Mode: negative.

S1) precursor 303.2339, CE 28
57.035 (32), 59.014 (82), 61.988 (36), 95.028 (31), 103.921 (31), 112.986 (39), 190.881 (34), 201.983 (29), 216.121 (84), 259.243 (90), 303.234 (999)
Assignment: Precursor loses CO2 to 259.243. Fragment formulas: 259.243 C19H31-, 59.014 C2H3O2-, 57.035 C3H5O-. Best ion formula, uncertain: C20H31O2-. Eluted at 43 s.

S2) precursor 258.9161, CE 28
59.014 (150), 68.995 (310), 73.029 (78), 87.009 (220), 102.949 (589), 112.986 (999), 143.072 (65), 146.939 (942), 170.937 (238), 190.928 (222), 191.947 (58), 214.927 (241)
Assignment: Reads as inorganic or metal-containing ion. (p = 0.80). Eluted at 43 s.

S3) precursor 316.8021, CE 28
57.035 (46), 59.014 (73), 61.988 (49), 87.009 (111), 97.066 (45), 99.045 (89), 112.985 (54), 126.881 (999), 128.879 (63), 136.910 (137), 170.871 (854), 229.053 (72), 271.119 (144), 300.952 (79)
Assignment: Reads as inorganic or metal-containing ion. (p = 0.80) The spectrum may be mixed. Eluted at 43 s.

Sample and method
Species: Mus musculus
Acquired on: Thermo Q Exactive HF hybrid Orbitrap
Preparation in this study: Liver homogenised in PBS, SPLASH internal standards, Bligh-Dyer extraction, resuspended in methanol:chloroform 9:1; Vanquish UHPLC with Q Exactive HF, data-dependent acquisition, positive and negative ESI.
Study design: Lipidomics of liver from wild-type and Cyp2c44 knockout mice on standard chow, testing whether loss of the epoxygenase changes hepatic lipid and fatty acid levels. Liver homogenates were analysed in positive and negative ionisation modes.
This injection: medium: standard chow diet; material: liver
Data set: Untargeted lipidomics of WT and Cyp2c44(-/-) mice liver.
